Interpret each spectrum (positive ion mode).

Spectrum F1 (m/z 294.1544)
86.097 2
87.045 100 C4H7O2+
105.055 36 C4H9O3+
138.092 2
150.091 7 C9H12NO+
155.070 33 C8H11O3+
173.081 33 C8H13O4+
191.091 26 C8H15O5+
199.052 2
221.117 2
230.119 2
248.127 2
258.112 8
259.117 7
276.123 14
277.129 2
-> Tentatively 3R-[3R-(3R-Hydroxybutyryloxy)-butyryloxy)buteric acid, CC(O)CC(=O)OC(C)CC(=O)OC(C)CC(=O)O (C12H20O7, [M+NH4]+). Class: Carboxylic acids and derivatives. Observed at 4.9 min.
Chance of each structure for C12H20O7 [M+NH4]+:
3R-[3R-(3R-Hydroxybutyryloxy)-butyryloxy)buteric acid, CC(O)CC(=O)OC(C)CC(=O)OC(C)CC(=O)O 69%
other 31%

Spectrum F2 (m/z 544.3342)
84.045 6 C4H6NO+
84.081 5 C5H10N+
86.097 100 C5H12N+
102.055 7 C4H8NO2+
116.071 4
120.081 8 C8H10N+
129.102 5 C6H13N2O+
132.102 7 C6H14NO2+
143.118 23 C7H15N2O+
148.060 11 C5H10NO4+
157.134 7 C8H17N2O+
171.113 18 C8H15N2O2+
183.114 3
185.164 4 C10H21N2O+
197.129 4
199.181 23 C11H23N2O+
201.123 11 C9H17N2O3+
213.160 3
215.139 9 C10H19N2O3+
227.175 14 C12H23N2O2+
229.118 10 C10H17N2O4+
243.134 7 C11H19N2O4+
261.146 4
284.197 14 C14H26N3O3+
300.155 9 C13H22N3O5+
314.172 3
342.203 10 C16H28N3O5+
369.287 4
-> C25H46N5O8+; most likely C25H45N5O8 as [M+H]+. No structure assigned. Observed at 5.0 min.

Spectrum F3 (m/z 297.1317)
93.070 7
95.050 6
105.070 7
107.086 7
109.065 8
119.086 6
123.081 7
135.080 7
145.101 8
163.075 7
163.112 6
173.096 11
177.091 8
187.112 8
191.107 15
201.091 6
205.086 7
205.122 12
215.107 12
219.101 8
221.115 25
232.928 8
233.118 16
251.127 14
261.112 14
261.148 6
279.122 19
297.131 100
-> Losses from the precursor: H2O to 279.122, 2 H2O to 261.112, CH2O2 to 251.127, C6H10O5 to 135.080. Fragments with one fitting formula: 163.112 C11H15O+, 145.101 C11H13+, 135.080 C9H11O+, 123.081 C8H11O+, 119.086 C9H11+, 109.065 C7H9O+, 107.086 C8H11+, 105.070 C8H9+, 95.050 C6H7O+, 93.070 C7H9+. Formula: undetermined. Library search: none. Observed at 5.0 min.

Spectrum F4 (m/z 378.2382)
84.081 2
86.097 30 C5H12N+
120.081 100 C8H10N+
132.102 3
158.060 5 C10H8NO+
185.165 23 C10H21N2O+
213.160 7 C11H21N2O2+
219.149 55 C13H19N2O+
231.170 3
233.165 3
247.144 15 C14H19N2O2+
360.145 2
-> [M+H]+ of C20H31N3O4; a weak lead is Val-Leu-Phe, CC(C)CC(NC(=O)C(N)C(C)C)C(=O)NC(Cc1ccccc1)C(=O)O or something close to it. Class: Polypeptides. Observed at 5.1 min.

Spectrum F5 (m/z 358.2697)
86.097 100 C5H12N+
132.102 3
199.181 53 C11H23N2O+
227.175 21 C12H23N2O2+
245.186 8 C12H25N2O3+
323.112 2
323.149 2
-> C18H36N3O4+; most likely C18H35N3O4 as [M+H]+. No structure assigned. Observed at 5.1 min.
Chance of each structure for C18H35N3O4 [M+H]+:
Leu-leu-leu, CC(C)CC(N)C(=O)NC(CC(C)C)C(=O)NC(CC(C)C)C(=O)O 15%
Ile-Ile-Ile, CCC(C)C(N)C(=O)NC(C(=O)NC(C(=O)O)C(C)CC)C(C)CC 4%
other 81%

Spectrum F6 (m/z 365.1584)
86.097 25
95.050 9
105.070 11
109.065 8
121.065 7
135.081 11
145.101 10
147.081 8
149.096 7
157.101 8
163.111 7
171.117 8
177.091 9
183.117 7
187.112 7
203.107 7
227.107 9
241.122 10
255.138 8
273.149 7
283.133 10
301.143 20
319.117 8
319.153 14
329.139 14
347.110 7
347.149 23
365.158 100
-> Losses from the precursor: H2O to 347.149, 2 H2O to 329.139, CH2O2 to 319.153, CH2O2 + H2O to 301.143. Fragments with one fitting formula: 171.117 C13H15+, 163.111 C11H15O+, 157.101 C12H13+, 149.096 C10H13O+, 145.101 C11H13+, 135.081 C9H11O+, 121.065 C8H9O+, 109.065 C7H9O+, 105.070 C8H9+, 95.050 C6H7O+, 86.097 C5H12N+. Possible markers: 86.097 (leucine or isoleucine immonium). Formula: undetermined. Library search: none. Observed at 5.2 min.

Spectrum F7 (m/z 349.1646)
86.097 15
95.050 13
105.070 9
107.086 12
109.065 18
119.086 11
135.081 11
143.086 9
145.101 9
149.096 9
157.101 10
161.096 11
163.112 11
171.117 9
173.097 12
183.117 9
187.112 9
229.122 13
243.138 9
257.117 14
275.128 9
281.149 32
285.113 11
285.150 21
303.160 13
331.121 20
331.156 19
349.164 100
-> Losses from the precursor: H2O to 331.156, CH2O2 to 303.160, CH2O2 + H2O to 285.150, C6H10O5 to 187.112. Fragments with one fitting formula: 171.117 C13H15+, 163.112 C11H15O+, 157.101 C12H13+, 149.096 C10H13O+, 145.101 C11H13+, 143.086 C11H11+, 135.081 C9H11O+, 119.086 C9H11+, 109.065 C7H9O+, 107.086 C8H11+, 105.070 C8H9+, 95.050 C6H7O+. Formula: undetermined. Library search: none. Observed at 5.2 min.

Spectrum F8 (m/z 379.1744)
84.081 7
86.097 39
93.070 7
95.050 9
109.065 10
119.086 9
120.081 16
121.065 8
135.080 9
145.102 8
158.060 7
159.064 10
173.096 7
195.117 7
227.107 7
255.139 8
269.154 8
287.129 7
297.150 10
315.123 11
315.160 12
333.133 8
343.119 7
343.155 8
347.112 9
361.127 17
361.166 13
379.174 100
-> Losses from the precursor: 2 H2O to 343.155, C2H6O to 333.133, CH2O2 + H2O to 315.160. Fragments with one fitting formula: 145.102 C11H13+, 135.080 C9H11O+, 121.065 C8H9O+, 120.081 C8H10N+, 119.086 C9H11+, 109.065 C7H9O+, 95.050 C6H7O+, 93.070 C7H9+, 86.097 C5H12N+, 84.081 C5H10N+. Possible markers: 120.081 (phenylalanine immonium), 86.097 (leucine or isoleucine immonium), 84.081 (lysine or pipecolate immonium). Formula: undetermined. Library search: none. Observed at 5.2 min.

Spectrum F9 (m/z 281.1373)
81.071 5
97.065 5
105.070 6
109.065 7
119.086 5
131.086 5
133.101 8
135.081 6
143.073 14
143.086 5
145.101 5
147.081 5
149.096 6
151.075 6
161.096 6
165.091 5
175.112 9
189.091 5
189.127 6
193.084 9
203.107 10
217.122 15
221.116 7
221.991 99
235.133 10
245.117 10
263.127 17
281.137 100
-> Losses from the precursor: H2O to 263.127, 2 H2O to 245.117, CH2O2 to 235.133, CH2O2 + H2O to 217.122. Fragments with one fitting formula: 165.091 C10H13O2+, 149.096 C10H13O+, 143.086 C11H11+, 135.081 C9H11O+, 133.101 C10H13+, 131.086 C10H11+, 119.086 C9H11+, 109.065 C7H9O+, 105.070 C8H9+. Formula: undetermined. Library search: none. Observed at 5.3 min.

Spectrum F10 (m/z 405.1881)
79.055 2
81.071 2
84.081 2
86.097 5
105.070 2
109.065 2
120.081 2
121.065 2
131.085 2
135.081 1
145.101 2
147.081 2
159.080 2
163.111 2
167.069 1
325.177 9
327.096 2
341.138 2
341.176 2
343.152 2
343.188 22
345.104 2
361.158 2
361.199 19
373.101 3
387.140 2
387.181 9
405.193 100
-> Losses from the precursor: CO2 to 361.199. Fragments with one fitting formula: 159.080 C11H11O+, 135.081 C9H11O+, 131.085 C10H11+, 121.065 C8H9O+, 120.081 C8H10N+, 109.065 C7H9O+, 105.070 C8H9+, 86.097 C5H12N+, 84.081 C5H10N+, 79.055 C6H7+. Possible markers: 86.097 (leucine or isoleucine immonium). Formula: undetermined. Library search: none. Observed at 5.3 min.

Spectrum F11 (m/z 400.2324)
83.050 3
86.097 2
121.101 2
125.060 16 C7H9O2+
145.101 3
149.060 4 C9H9O2+
157.101 4
163.112 25 C11H15O+
173.132 2
181.122 100 C11H17O2+
191.070 4
203.106 4
209.081 3
269.153 2
273.112 3
283.169 3
291.123 2
293.153 2
301.143 3
301.180 3
311.164 4
319.154 3
329.174 7 C20H25O4+ (H9NO3 lost)
347.148 3
347.185 8 C20H27O5+ (2 H2O + NH3 lost)
365.121 2
365.159 4
-> C20H34NO7+; most likely C20H30O7 as [M+NH4]+. No structure assigned. A better scan would help confirm this. Observed at 5.3 min.

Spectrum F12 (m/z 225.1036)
85.029 29
99.044 24
105.070 19 C8H9+
107.086 21 C8H11+
109.065 19 C7H9O+
109.101 43 C8H13+
119.086 29 C9H11+
121.101 18 C9H13+
123.081 30 C8H11O+
123.117 23 C9H15+
133.065 15 C9H9O+ (C4H9Cl lost)
137.096 16 C9H13O+ (C4H5Cl lost)
143.026 81 C7H8ClO+ (C6H10 lost)
145.101 22 C11H13+ (C2H5ClO lost)
147.080 22 C10H11O+ (C3H7Cl lost)
147.117 43 C11H15+ (C2H3ClO lost)
149.096 29 C10H13O+ (C3H5Cl lost)
151.075 17
157.042 100 C8H10ClO+ (C5H8 lost)
161.096 18 C11H13O+ (C2H5Cl lost)
165.091 18
169.041 17 C9H10ClO+ (C4H8 lost)
171.117 48 C13H15+ (H3ClO lost)
179.107 20
189.127 86 C13H17O+ (HCl lost)
207.093 28 C13H16Cl+ (H2O lost)
207.138 62
225.105 31 precursor
-> C13H18ClO+; most likely C13H17ClO as [M+H]+. No structure assigned. Observed at 5.4 min.

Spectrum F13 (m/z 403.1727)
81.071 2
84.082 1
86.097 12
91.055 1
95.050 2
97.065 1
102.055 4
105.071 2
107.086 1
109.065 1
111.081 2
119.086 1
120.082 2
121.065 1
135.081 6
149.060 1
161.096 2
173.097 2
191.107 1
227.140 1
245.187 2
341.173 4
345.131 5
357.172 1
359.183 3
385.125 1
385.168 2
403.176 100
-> Losses from the precursor: CO2 to 359.183, C6H8O6 to 227.140. Fragments with one fitting formula: 135.081 C9H11O+, 121.065 C8H9O+, 119.086 C9H11+, 109.065 C7H9O+, 107.086 C8H11+, 102.055 C4H8NO2+, 97.065 C6H9O+, 91.055 C7H7+, 86.097 C5H12N+. Possible markers: 86.097 (leucine or isoleucine immonium). Formula: undetermined. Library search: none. Observed at 5.5 min.

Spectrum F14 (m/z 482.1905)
79.055 3
81.071 3
83.050 3
84.045 3
84.081 4 C5H10N+
86.097 11 C5H12N+
95.050 2
105.070 3
107.086 3
109.065 3
120.081 5 C8H10N+
123.081 3
129.102 2
131.086 2
133.102 2
383.147 3
383.188 2
396.192 5 C22H26N3O4+ (C3H2O3 lost)
401.157 3
419.170 3
420.192 18 C24H26N3O4+ (CH2O3 lost)
422.171 6 C23H24N3O5+ (C2H4O2 lost)
429.154 4
438.202 17 C24H28N3O5+ (CO2 lost)
446.172 22 C25H24N3O5+ (2 H2O lost)
447.165 5
464.182 85 C25H26N3O6+ (H2O lost)
482.192 100 precursor
-> C25H28N3O7+; most likely C25H27N3O7 as [M+H]+. No structure assigned. Class: Tetrapyrroles and derivatives. Observed at 5.6 min.

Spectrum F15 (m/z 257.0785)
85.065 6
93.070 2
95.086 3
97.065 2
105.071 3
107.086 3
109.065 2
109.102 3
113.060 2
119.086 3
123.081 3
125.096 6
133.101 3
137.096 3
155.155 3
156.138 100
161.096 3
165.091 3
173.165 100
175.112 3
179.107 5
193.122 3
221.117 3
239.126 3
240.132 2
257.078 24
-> Fragments with one fitting formula: 85.065 C5H9O+. Formula: undetermined. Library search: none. Observed at 5.6 min.

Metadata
Source given for the study: environmental samples
Instrument: Q Exactive
Sample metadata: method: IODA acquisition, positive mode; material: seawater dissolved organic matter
Data set: IODA Seawater Metabolomics from California Redtide 2020
Tags: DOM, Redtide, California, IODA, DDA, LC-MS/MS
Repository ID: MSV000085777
